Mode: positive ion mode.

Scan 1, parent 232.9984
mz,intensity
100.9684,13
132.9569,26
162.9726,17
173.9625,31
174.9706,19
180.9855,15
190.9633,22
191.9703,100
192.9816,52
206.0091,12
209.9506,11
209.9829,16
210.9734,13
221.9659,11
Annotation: Likely inorganic or metal-containing ion. Estimated probability 0.65. RT 873 s.

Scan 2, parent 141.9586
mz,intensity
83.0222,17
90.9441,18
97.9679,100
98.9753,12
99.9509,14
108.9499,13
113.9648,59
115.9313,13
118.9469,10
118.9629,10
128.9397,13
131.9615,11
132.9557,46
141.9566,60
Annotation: Likely inorganic or metal-containing ion. Estimated probability 0.65. RT 874 s.

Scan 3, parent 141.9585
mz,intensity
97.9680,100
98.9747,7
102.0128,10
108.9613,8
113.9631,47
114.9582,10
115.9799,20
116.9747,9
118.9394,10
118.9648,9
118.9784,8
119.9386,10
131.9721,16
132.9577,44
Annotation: Likely inorganic or metal-containing ion. Estimated probability 0.80. RT 875 s.

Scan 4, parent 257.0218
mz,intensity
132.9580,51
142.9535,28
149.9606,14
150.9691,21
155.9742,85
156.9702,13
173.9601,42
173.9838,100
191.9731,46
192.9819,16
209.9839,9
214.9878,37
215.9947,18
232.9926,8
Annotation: Likely inorganic or metal-containing ion. Estimated probability 0.80. RT 876 s.

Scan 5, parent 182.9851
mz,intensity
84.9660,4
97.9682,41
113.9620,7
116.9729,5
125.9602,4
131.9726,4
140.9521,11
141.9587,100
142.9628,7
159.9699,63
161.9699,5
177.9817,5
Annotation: Likely inorganic or metal-containing ion. Estimated probability 0.80. RT 876 s.

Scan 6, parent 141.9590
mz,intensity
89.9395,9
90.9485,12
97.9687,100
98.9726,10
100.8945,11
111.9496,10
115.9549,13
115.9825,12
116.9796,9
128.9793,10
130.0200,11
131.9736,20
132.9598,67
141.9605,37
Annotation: Likely inorganic or metal-containing ion. Estimated probability 0.80. RT 877 s.

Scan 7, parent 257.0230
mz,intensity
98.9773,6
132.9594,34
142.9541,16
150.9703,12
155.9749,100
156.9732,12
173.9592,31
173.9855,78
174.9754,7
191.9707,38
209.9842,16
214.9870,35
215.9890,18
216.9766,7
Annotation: Likely inorganic or metal-containing ion. Estimated probability 0.80. RT 878 s.

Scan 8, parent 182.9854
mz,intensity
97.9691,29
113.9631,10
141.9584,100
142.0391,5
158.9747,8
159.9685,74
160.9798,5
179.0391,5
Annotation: Likely inorganic or metal-containing ion. Estimated probability 0.80. RT 878 s.

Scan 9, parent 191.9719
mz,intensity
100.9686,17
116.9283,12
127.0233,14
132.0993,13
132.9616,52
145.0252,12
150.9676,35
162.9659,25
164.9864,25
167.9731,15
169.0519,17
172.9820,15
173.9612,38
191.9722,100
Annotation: Likely inorganic or metal-containing ion. Estimated probability 0.65. RT 880 s.

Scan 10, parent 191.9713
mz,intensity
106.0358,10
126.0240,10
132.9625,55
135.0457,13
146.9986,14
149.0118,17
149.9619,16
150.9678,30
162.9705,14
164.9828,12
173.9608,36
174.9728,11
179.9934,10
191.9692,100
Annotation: Likely inorganic or metal-containing ion. Estimated probability 0.65. RT 884 s.

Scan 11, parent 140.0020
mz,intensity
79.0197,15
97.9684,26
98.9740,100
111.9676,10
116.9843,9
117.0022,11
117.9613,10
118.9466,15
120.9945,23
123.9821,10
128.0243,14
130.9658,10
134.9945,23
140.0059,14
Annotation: Likely inorganic or metal-containing ion. Estimated probability 0.80. RT 887 s.

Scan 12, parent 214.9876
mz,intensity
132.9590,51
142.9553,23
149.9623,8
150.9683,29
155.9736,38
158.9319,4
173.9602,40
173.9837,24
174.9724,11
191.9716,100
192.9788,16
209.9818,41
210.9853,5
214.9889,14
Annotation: Likely inorganic or metal-containing ion. Estimated probability 0.80. RT 888 s.

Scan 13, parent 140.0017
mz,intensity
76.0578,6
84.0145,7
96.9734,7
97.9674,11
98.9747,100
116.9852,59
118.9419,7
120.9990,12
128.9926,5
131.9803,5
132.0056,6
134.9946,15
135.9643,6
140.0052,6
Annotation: Likely inorganic or metal-containing ion. Estimated probability 0.80. RT 888 s.

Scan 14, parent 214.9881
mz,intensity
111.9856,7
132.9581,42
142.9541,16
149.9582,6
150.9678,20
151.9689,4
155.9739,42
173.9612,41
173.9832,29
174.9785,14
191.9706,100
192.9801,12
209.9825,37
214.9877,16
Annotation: Likely inorganic or metal-containing ion. Estimated probability 0.80. RT 889 s.

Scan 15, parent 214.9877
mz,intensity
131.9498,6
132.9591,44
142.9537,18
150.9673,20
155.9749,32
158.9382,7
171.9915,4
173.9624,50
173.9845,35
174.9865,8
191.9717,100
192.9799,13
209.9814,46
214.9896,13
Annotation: Likely inorganic or metal-containing ion. Estimated probability 0.80. RT 890 s.

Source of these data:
Acquired on: maXis
Sample metadata: run type: pooled QC
Study: CalTech murine model autism study
MassIVE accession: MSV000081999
